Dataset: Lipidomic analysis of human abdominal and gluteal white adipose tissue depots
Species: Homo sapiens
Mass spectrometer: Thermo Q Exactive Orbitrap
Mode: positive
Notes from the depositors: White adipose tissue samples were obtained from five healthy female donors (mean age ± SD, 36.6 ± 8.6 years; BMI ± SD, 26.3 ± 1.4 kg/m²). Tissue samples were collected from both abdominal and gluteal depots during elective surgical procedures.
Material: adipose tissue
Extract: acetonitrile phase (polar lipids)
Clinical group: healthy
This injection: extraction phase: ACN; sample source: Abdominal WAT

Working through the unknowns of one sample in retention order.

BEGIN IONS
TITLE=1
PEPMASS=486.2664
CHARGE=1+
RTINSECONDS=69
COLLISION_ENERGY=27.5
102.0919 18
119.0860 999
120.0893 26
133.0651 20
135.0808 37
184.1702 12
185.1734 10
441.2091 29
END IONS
Fragments with one fitting formula: 119.0860 C9H11+. Ranked ion formulas (unconfirmed): C19H40N3O11+, score 0.08. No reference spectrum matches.

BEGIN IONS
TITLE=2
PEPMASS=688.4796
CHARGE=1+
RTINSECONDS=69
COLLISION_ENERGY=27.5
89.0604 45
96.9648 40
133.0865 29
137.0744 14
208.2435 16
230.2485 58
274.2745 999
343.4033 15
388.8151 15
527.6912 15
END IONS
Ranked ion formulas (unconfirmed): C40H66NO8+, score 0.83. Top candidate: [M+H]+ of C40H65NO8. If C40H66NO8+: main product ions: 274.2745 C16H36NO2+, 230.2485 C14H32NO+. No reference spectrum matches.

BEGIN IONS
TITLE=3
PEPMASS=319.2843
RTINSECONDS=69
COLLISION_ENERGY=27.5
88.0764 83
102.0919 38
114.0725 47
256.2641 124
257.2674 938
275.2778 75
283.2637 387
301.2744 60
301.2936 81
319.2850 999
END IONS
Neutral losses: 2 H2O to 283.2637. Fragments with one fitting formula: 88.0764 C4H10NO+. Formula: undetermined. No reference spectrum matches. The spectrum may be mixed.

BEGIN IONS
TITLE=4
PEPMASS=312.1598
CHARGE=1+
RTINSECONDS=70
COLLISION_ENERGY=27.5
69.0707 101 C5H9+
86.0971 65 C5H12N+ (*N1CCCCC1)
112.0762 463 C6H10NO+ (*C(=O)N1CCCCC1)
141.0702 64 C11H9+ loss of C8H13NO3
161.0601 63 C10H9O2+ loss of C9H13NO
169.0652 289 C12H9O+ loss of C7H13NO2
197.0602 137 C13H9O2+ loss of C6H13NO
199.0758 181 C13H11O2+ (*C=CC=CC=Cc1ccc2c(c1)OCO2)
227.0707 999 C14H11O3+ (*C(=O)C=CC=CC=Cc1ccc2c(c1)OCO2)
312.1599 90 C19H22NO3+ precursor
END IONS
[M+H]+ of C19H21NO3, probably Piperettine, O=C(C=CC=CC=Cc1ccc2c(c1)OCO2)N1CCCCC1. (p = 0.72).
Chance of each structure for C19H21NO3 [M+H]+: Piperettine, O=C(C=CC=CC=Cc1ccc2c(c1)OCO2)N1CCCCC1: 72%; other: 28%

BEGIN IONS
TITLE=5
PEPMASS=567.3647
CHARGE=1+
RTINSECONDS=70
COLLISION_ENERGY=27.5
84.0815 96 C5H10N+
123.1172 161 C9H15+
166.1595 89 C11H20N+
202.1078 966 C9H16NO4+
284.1860 100 C15H26NO4+
324.2175 139 C18H30NO4+
327.2283 53 C17H31N2O4+
367.2595 72 C20H35N2O4+
485.2869 948 C24H41N2O8+ loss of C6H10
567.3653 999 C30H51N2O8+ precursor
END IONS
C30H51N2O8+; most likely C30H50N2O8 as [M+H]+. No structure assigned. (p = 0.74)

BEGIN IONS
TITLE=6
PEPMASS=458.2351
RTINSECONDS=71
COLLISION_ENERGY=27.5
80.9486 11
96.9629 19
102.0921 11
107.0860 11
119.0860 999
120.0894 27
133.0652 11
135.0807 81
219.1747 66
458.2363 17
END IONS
Fragments with one fitting formula: 135.0807 C9H11O+, 119.0860 C9H11+. Formula: undetermined. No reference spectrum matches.

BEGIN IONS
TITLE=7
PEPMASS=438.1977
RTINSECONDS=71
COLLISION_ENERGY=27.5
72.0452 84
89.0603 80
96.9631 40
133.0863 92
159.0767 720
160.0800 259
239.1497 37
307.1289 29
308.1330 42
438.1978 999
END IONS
Fragments with one fitting formula: 159.0767 C6H11N2O3+, 133.0863 C6H13O3+, 89.0603 C4H9O2+. Formula: undetermined. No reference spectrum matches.

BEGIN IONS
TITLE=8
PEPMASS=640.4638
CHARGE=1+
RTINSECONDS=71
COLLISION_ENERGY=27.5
83.0862 138 C6H11+
89.0604 533 C4H9O2+
107.0860 184 C8H11+
121.1017 189 C9H13+
133.0863 567 C6H13O3+
135.1172 999 C10H15+
149.1328 114 C11H17+
177.1124 138 C8H17O4+
191.1798 237 C14H23+
239.1492 102 C10H23O6+
END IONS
Best ion formula, uncertain: C32H66NO11+. This spectrum alone may not be enough to confirm it. (p = 0.79)

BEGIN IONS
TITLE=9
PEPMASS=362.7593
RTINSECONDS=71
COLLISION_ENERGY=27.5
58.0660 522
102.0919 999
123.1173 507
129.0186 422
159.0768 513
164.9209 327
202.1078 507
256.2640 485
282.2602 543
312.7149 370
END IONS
Reads as multiply charged ion. Another ion of the same compound would help confirm this. (p = 0.90)

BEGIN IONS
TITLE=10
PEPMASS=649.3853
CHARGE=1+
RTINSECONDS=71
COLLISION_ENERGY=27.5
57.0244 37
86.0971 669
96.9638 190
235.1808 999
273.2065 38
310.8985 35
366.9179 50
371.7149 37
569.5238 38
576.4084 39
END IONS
Fragments with one fitting formula: 86.0971 C5H12N+. Possible markers: 86.0971 (leucine or isoleucine immonium). Ranked ion formulas (unconfirmed): C38H53N2O7+, score 0.19. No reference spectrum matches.

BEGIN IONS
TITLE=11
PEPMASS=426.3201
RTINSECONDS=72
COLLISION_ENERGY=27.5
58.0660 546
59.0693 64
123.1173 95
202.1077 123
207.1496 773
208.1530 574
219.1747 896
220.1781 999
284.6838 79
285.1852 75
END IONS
Ion formula C27H41N2O2+; adduct and structure open. The selected precursor is its M+1 isotope peak. (p = 0.97)

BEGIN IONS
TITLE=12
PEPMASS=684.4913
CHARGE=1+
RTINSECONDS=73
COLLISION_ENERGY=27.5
83.0862 131 C6H11+
89.0604 579 C4H9O2+
107.0861 160 C8H11+
121.1016 190 C9H13+
133.0863 653 C6H13O3+
135.1172 999 C10H15+
149.1329 133 C11H17+
177.1125 184 C8H17O4+
191.1798 168 C14H23+
239.1490 89 C10H23O6+
END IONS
C34H70NO12+; most likely C34H66O12 as [M+NH4]+. No structure assigned. (p = 0.70).
Chance of each structure for C34H66O12 [M+NH4]+: CC(C)CC(C)(C#CC(C)(CC(C)C)OCCOCCOCCOCCOCCO)OCCOCCOCCOCCOCCO: 35%; other: 65%

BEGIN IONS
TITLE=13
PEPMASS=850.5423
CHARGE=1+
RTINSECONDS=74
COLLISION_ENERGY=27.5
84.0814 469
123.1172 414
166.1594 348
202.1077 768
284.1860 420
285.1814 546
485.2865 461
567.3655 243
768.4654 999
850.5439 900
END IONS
Fragments with one fitting formula: 166.1594 C11H20N+, 123.1172 C9H15+, 84.0814 C5H10N+. Possible markers: 84.0814 (lysine or pipecolate immonium). Formula: undetermined. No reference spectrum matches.

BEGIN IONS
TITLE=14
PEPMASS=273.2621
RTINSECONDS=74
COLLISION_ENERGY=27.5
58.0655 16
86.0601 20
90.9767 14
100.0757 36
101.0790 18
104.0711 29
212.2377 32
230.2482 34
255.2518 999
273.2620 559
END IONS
Ion formula C16H34NO2+; adduct and structure open. The selected precursor is its M+1 isotope peak.

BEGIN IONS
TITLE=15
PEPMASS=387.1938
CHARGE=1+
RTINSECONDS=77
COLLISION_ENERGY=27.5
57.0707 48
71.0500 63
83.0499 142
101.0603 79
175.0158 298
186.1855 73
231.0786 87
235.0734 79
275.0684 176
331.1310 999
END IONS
Best ion formula, uncertain: C21H27N2O5+.

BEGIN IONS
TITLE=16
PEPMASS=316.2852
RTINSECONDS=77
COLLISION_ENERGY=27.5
87.0448 596 C4H7O2+
102.0919 999 C5H12NO+
114.0725 142
123.1172 243 C9H15+ loss of C9H23NO3
132.0830 146
216.1234 334
256.2640 530 C16H34NO+ loss of C2H4O2
280.2448 100
286.2551 297
316.2854 666 C18H38NO3+ precursor
END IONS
C18H38NO3+; most likely C18H37NO3 as [M+H]+. No structure assigned. (p = 0.71) The spectrum may be mixed.

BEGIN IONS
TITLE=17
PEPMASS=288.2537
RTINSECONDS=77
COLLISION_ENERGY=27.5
57.0707 47 C4H9+
74.0608 93 C3H8NO+
88.0763 284 C4H10NO+
90.9773 165
102.0556 40 C4H8NO2+ loss of C12H26O
106.0868 123 C4H12NO2+ loss of C12H22O
120.0660 77 C4H10NO3+ loss of C12H24
242.2483 388 C15H32NO+ loss of CH2O2
270.2433 59 C16H32NO2+ loss of H2O
288.2539 999 C16H34NO3+ precursor
END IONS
Tentatively CCCCCCCCCCCCCNC(CO)C(=O)O or a related isomer (C16H33NO3, [M+H]+). Likely class: Carboxylic acids and derivatives. (p = 0.61)

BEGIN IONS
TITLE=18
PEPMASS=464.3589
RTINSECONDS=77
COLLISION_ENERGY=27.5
89.0603 449
102.0919 327
121.1016 206 C9H13+
123.1172 345 C9H15+
133.0862 446
135.1171 999 C10H15+
191.1798 246 C14H23+
195.1231 248 C8H19O5+
216.1232 240 C10H18NO4+
239.1494 427 C10H23O6+
END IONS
Best ion formula, uncertain: C24H50NO7+. This spectrum alone may not be enough to confirm it. (p = 0.81)

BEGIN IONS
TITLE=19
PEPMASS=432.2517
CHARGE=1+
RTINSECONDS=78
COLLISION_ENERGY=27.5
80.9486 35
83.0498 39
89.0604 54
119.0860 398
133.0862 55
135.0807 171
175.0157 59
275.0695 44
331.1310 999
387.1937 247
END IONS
Neutral losses: C2H7N to 387.1937. Ranked ion formulas (unconfirmed): C21H39NO6P+, score 0.70. Top candidate: [M+H]+ of C21H38NO6P. If C21H39NO6P+: peaks explained: 387.1937 C19H32O6P+, 331.1310 C15H24O6P+, 275.0695 C11H16O6P+, 175.0157 C6H8O4P+, 135.0807 C9H11O+, 119.0860 C9H11+. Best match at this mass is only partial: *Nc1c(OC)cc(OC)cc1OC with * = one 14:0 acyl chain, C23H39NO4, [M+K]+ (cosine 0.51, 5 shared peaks).

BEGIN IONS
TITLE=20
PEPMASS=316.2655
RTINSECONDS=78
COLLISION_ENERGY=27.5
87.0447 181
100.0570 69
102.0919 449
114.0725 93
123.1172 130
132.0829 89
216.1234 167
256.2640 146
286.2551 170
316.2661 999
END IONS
Neutral losses: CH2O to 286.2551. Fragments with one fitting formula: 123.1172 C9H15+, 102.0919 C5H12NO+, 87.0447 C4H7O2+. Formula: undetermined. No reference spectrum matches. The spectrum may be mixed.

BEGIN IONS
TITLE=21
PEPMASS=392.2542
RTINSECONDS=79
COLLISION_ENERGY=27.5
57.0708 528 C4H9+
164.9206 50
174.1855 116 C10H24NO+
185.0812 55 C9H13O4+
207.1131 191 C11H15N2O2+ loss of C10H19NO2
219.1747 414 C15H23O+ loss of C6H11N3O3
224.1396 101 C11H18N3O2+ loss of C10H16O2
308.1974 999 C16H26N3O3+ loss of C5H8O
374.2444 442 C21H32N3O3+ loss of H2O
392.2555 93 C21H34N3O4+ precursor
END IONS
C21H34N3O4+; most likely C21H33N3O4 as [M+H]+. No structure assigned. (p = 0.73).
Chance of each structure for C21H33N3O4 [M+H]+: CC(C)(C)C(=O)Nc1cc(NC(=O)C(C)(C)C)c(O)c(NC(=O)C(C)(C)C)c1 (in silico): 19%; other: 81%

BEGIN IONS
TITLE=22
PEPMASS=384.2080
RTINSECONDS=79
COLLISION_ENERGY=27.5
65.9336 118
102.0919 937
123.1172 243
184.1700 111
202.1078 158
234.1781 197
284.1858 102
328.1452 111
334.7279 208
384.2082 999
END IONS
Ion formula C18H32NaO7+; adduct and structure open. The selected precursor is its M+1 isotope peak.

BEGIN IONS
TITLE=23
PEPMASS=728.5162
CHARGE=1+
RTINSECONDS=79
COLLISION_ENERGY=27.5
65.9865 151
83.0863 188 C6H11+
89.0603 607 C4H9O2+
107.0861 199 C8H11+
121.1016 237 C9H13+
133.0863 565 C6H13O3+
135.1172 999 C10H15+
149.1174 143 C7H17O3+
177.1123 138 C8H17O4+
191.1799 167 C14H23+
END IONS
Best ion formula, uncertain: C36H74NO13+. This spectrum alone may not be enough to confirm it. (p = 0.81).
Chance of each structure for C36H70O13 [M+NH4]+: CCCCCCCCCC(=O)OCCOCCOCCOCCOCCOCCOCCOCCOCCOCCOC(=O)CCCCC: 12%; CCCCC(CC)C(=O)OCCOCCOCCOCCOCCOCCOCCOCCOCCOCCOC(=O)C(CC)CCCC: 8%; CCCCCCCC(=O)OCCOCCOCCOCCOCCOCCOCCOCCOCCOCCOC(=O)C(CC)CCCC: 4%; other: 76%

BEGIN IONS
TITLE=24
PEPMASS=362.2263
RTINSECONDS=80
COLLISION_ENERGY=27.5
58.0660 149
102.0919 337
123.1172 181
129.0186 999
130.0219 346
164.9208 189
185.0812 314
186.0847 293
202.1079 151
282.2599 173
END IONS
Ion formula C18H33O7+; adduct and structure open. The selected precursor is its M+1 isotope peak.

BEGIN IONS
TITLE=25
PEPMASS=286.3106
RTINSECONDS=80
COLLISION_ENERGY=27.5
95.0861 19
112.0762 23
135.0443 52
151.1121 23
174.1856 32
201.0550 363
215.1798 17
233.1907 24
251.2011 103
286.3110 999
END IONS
Best ion formula, uncertain: C18H40NO+. This spectrum alone may not be enough to confirm it. The spectrum may be mixed.

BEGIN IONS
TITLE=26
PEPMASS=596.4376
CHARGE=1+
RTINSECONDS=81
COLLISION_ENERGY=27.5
83.0862 143 C6H11+
89.0604 588 C4H9O2+
107.0861 221 C8H11+
121.1016 201 C9H13+
133.0863 579 C6H13O3+
135.1171 999 C10H15+
177.1125 162 C8H17O4+
191.1797 259 C14H23+
195.1232 146 C8H19O5+
239.1494 160 C10H23O6+
END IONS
Best ion formula, uncertain: C30H62NO10+. (p = 0.52)

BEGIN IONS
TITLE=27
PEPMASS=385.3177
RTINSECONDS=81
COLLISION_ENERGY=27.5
102.0919 999 C5H12NO+
123.1173 227 C9H15+
186.1241 408 C8H16N3O2+ loss of C12H25NO
202.1077 191
234.1781 96
284.1862 95
326.2695 167 C19H36NO3+ loss of CH5N3
334.7279 120
368.2912 293 C20H38N3O3+ loss of NH3
385.3179 945 C20H41N4O3+ precursor
END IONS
Tentatively Ethyl lauroyl arginate, CCCCCCCCCCCC(=O)NC(CCCN=C(N)N)C(=O)OCC or a related isomer (C20H40N4O3, [M+H]+). (p = 0.61) The spectrum may be mixed.
Chance of each structure for C20H40N4O3 [M+H]+: Ethyl lauroyl arginate, CCCCCCCCCCCC(=O)NC(CCCN=C(N)N)C(=O)OCC: 61%; other: 39%

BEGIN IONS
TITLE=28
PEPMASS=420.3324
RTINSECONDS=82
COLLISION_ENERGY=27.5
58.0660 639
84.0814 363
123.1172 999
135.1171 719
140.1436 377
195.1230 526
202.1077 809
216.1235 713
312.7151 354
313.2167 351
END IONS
Ranked ion formulas (unconfirmed): C22H46NO6+, score 0.78. If C22H46NO6+: fragment formulas: 216.1235 C10H18NO4+, 202.1077 C9H16NO4+, 195.1230 C8H19O5+, 135.1171 C10H15+, 123.1172 C9H15+. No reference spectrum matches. The spectrum may be mixed.

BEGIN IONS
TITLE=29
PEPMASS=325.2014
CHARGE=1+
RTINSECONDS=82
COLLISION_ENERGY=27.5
57.0708 93 C4H9+
72.0452 99
95.0862 32
107.0497 42 C7H7O+
159.0767 429
181.0499 41 C9H9O4+ loss of C9H20O
209.1176 935 C12H17O3+ loss of C6H12O2
237.1126 999 C13H17O4+ loss of C5H12O
269.1386 79 C14H21O5+ loss of C4H8
325.1991 44 C18H29O5+ precursor
END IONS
C18H29O5+; most likely C18H28O5 as [M+H]+. No structure assigned. (p = 0.79)

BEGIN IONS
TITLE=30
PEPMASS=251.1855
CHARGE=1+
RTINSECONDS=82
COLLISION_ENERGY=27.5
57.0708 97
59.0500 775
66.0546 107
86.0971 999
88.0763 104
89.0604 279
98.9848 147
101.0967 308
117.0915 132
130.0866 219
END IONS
Fragments with one fitting formula: 117.0915 C6H13O2+, 101.0967 C6H13O+, 89.0604 C4H9O2+, 88.0763 C4H10NO+, 86.0971 C5H12N+. Possible markers: 89.0604 (polyethylene glycol unit), 86.0971 (leucine or isoleucine immonium). Formula: undetermined. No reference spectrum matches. The spectrum may be mixed.

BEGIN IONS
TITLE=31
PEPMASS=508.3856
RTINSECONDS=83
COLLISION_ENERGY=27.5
89.0604 488 C4H9O2+
107.0861 202 C8H11+
121.1016 244 C9H13+
133.0862 515 C6H13O3+
135.1171 999 C10H15+
141.0662 162
191.1798 242 C14H23+
195.1230 198 C8H19O5+
213.0874 710
239.1492 192 C10H23O6+
END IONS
C26H54NO8+; most likely C26H50O8 as [M+NH4]+. No structure assigned. (p = 0.76)

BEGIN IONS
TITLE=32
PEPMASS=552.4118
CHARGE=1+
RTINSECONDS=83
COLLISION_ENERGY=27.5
83.0862 136 C6H11+
89.0604 537 C4H9O2+
107.0860 187 C8H11+
121.1016 236 C9H13+
133.0862 565 C6H13O3+
135.1171 999 C10H15+
149.1328 142 C11H17+
191.1797 247 C14H23+
195.1230 221 C8H19O5+
239.1488 152 C10H23O6+
END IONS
Best ion formula, uncertain: C28H58NO9+. (p = 0.64)

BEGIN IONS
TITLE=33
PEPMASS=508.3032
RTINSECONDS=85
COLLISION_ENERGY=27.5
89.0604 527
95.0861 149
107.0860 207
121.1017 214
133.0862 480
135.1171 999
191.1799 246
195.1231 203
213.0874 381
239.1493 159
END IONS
Fragments with one fitting formula: 135.1171 C10H15+, 133.0862 C6H13O3+, 121.1017 C9H13+, 107.0860 C8H11+, 95.0861 C7H11+, 89.0604 C4H9O2+. Possible markers: 133.0862 (polyethylene glycol unit), 89.0604 (polyethylene glycol unit). Ranked ion formulas (unconfirmed): C26H42N3O7+, score 0.45. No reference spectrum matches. The spectrum may be mixed.

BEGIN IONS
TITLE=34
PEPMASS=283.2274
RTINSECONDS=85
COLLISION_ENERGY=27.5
69.0708 323 C5H9+
81.0706 399 C6H9+
89.0603 909
95.0862 649 C7H11+ loss of C10H20O3
105.0342 314 C7H5O+ loss of C10H26O2
109.1018 476 C8H13+ loss of C9H18O3
121.1017 469 C9H13+ loss of C8H18O3
133.0864 458
164.9208 335
265.2167 999 C17H29O2+ loss of H2O
END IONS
C17H31O3+; most likely C17H30O3 as [M+H]+. No structure assigned. (p = 0.82) The spectrum may be mixed.
Chance of each structure for C17H30O3 [M+H]+: 16-ethyl-oxacyclohexadecane-2,13-dione, CCC1CCC(=O)CCCCCCCCCCC(=O)O1: 6%; other: 94%
